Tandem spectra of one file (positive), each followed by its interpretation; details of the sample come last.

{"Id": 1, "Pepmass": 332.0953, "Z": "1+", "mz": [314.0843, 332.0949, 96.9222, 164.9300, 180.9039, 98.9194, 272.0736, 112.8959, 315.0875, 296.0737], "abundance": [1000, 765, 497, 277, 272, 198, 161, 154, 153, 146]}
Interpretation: C11H19NNaO9+; most likely C11H19NO9 as [M+Na]+. No structure assigned. RT 0.4 min.

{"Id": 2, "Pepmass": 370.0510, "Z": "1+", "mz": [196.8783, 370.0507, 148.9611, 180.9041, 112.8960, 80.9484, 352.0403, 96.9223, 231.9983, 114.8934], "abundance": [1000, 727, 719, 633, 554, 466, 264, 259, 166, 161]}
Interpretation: Ion formula C10H14N5NaO7P+; adduct and structure open. Another ion of the same compound would help confirm this. Some main peaks are unassigned, so the spectrum may be mixed. RT 0.4 min.

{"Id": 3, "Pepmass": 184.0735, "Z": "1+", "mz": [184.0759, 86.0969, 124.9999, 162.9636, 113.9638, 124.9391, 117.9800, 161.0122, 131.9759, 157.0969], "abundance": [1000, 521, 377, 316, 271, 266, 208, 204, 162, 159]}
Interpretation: Best ion formula, uncertain: C5H15NO4P+. Some main peaks are unassigned, so the spectrum may be mixed. RT 0.4 min.

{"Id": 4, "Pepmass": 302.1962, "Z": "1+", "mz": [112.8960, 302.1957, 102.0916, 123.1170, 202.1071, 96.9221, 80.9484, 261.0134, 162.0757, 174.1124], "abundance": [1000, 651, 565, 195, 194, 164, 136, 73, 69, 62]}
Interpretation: C15H28NO5+; most likely C15H27NO5 as [M+H]+. No structure assigned. RT 0.4 min.

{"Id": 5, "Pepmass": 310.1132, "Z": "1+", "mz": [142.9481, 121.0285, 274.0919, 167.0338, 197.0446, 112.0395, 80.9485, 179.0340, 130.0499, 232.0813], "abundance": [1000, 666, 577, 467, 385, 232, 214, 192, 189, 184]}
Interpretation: [M+H]+ of C11H19NO9; best candidate, uncertain: N-acetylneuraminate, CC(=O)NC1C(O)CC(O)(C(=O)O)OC1C(O)C(O)CO. Estimated probability 0.59. RT 0.4 min.
Structure candidates for C11H19NO9 [M+H]+, most likely first: 59% N-acetylneuraminate, CC(=O)NC1C(O)CC(O)(C(=O)O)OC1C(O)C(O)CO; 8% Aceneuramic acid, CC(=O)NC(C(O)CC(=O)C(=O)O)C(O)C(O)C(O)CO; 4% CC(=O)NC(C(O)C(O)CO)C1OC(O)(C(=O)O)CC1O; 3% CC(=O)NC1C(O)CC2(OC1C(O)C(O)CO)OC2(O)O; 26% something else
Peaks: 274.0919 = C11H16NO7+ (loss of 2 H2O); 232.0813 = C9H14NO6+ (loss of C2H6O3); 197.0446 = C9H9O5+; 179.0340 = C9H7O4+; 167.0338 = C8H7O4+; 130.0499 = C5H8NO3+; 121.0285 = C7H5O2+; 112.0395 = C5H6NO2+

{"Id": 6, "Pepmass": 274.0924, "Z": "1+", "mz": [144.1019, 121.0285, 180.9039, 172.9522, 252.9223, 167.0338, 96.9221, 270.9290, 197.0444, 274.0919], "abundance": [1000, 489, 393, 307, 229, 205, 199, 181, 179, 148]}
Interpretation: Best ion formula, uncertain: C11H16NO7+. Estimated probability 0.88. RT 0.4 min.
Structure candidates, most likely first: 8% 5-N-Acetyl-2-deoxy-2,3-didehydro-neuraminic acid, CC(=O)NC1C(O)C=C(C(=O)O)OC1C(O)C(O)CO as [M+H-H2O]+; 6% N-acetylneuraminate, CC(=O)NC1C(O)CC(O)(C(=O)O)OC1C(O)C(O)CO as [M+H-2H2O]+; 86% something else
Peaks: 274.0919 = precursor; 197.0444 = C9H9O5+ (loss of C2H7NO2); 167.0338 = C8H7O4+; 144.1019 = C7H14NO2+; 121.0285 = C7H5O2+

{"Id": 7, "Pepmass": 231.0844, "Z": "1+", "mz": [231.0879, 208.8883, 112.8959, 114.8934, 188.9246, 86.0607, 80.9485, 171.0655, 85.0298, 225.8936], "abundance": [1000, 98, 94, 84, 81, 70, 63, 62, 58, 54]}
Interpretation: Mass differences fit C2H4O2 to 171.0655. Small ions: 86.0607 C4H8NO+. RT 0.4 min.

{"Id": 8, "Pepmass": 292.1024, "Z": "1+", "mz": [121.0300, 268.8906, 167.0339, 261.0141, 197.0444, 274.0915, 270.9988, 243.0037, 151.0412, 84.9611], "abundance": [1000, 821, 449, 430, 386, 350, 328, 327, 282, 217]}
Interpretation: C11H18NO8+; most likely C11H17NO8 as [M+H]+. No structure assigned. Estimated probability 0.89. RT 0.4 min.
Structure candidates, most likely first: 30% 5-N-Acetyl-2-deoxy-2,3-didehydro-neuraminic acid, CC(=O)NC1C(O)C=C(C(=O)O)OC1C(O)C(O)CO as [M+H]+; 29% N-acetylneuraminate, CC(=O)NC1C(O)CC(O)(C(=O)O)OC1C(O)C(O)CO as [M+H-H2O]+; 8% CC(=O)NC(C(O)C(O)CO)C1OC(O)(C(=O)O)CC1O as [M+H-H2O]+; 6% CC(=O)NC1C(O)CC2(OC1C(O)C(O)CO)OC2(O)O as [M+H-H2O]+; 27% something else
Peaks: 274.0915 = C11H16NO7+ (loss of H2O); 197.0444 = C9H9O5+ (loss of C2H9NO3); 167.0339 = C8H7O4+; 121.0300 = C7H5O2+

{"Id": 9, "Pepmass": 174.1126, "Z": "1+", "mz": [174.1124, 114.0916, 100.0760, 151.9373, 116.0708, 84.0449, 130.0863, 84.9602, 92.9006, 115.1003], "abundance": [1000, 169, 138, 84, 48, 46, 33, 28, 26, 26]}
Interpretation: C8H16NO3+; most likely C8H15NO3 as [M+H]+. No structure assigned. Estimated probability 0.86. RT 0.4 min.
Peaks: 174.1124 = precursor; 130.0863 = C6H12NO2+ (loss of C2H4O); 116.0708 = C5H10NO2+ (loss of C3H6O); 114.0916 = C6H12NO+ (loss of C2H4O2); 100.0760 = C5H10NO+ (loss of C3H6O2); 84.0449 = C4H6NO+ (loss of C4H10O2)

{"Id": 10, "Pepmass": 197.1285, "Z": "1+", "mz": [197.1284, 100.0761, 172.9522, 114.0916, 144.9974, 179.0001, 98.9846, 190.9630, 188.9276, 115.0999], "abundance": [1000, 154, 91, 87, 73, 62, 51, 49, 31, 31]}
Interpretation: Best ion formula, uncertain: C10H17N2O2+. RT 0.4 min.

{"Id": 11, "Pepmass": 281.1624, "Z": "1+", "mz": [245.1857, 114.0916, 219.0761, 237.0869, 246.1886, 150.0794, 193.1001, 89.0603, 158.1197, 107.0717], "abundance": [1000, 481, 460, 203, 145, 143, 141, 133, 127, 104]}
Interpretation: Mass differences fit HCl to 245.1857. Small ions: 158.1197 C8H16NO2+, 89.0603 C4H9O2+. RT 0.4 min.

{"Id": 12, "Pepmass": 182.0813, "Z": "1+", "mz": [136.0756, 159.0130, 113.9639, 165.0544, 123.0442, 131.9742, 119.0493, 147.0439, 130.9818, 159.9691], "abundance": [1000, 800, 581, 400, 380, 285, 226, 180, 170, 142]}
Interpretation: Ion formula C9H12NO3+; adduct and structure open. This scan alone may not settle the call. Some main peaks are unassigned, so the spectrum may be mixed. RT 0.4 min.

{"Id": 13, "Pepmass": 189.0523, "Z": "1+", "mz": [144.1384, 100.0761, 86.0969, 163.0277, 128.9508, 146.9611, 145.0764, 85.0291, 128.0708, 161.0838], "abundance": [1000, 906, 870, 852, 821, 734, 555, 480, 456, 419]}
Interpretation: Not annotated. RT 0.5 min.

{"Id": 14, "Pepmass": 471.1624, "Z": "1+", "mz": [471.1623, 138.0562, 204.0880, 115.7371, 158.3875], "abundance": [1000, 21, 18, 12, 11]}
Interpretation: Ion formula C20H32KO10+; adduct and structure open. Another ion of the same compound would help confirm this. RT 0.5 min.

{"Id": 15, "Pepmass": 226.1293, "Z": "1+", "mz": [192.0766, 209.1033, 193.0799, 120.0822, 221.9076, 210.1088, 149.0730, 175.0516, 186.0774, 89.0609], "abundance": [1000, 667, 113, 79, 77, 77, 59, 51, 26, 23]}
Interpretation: Best ion formula, uncertain: C9H16N5O2+. Some main peaks are unassigned, so the spectrum may be mixed. RT 0.5 min.

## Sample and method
Organism: Homo sapiens
Mass spectrometer: Q Exactive
Preparation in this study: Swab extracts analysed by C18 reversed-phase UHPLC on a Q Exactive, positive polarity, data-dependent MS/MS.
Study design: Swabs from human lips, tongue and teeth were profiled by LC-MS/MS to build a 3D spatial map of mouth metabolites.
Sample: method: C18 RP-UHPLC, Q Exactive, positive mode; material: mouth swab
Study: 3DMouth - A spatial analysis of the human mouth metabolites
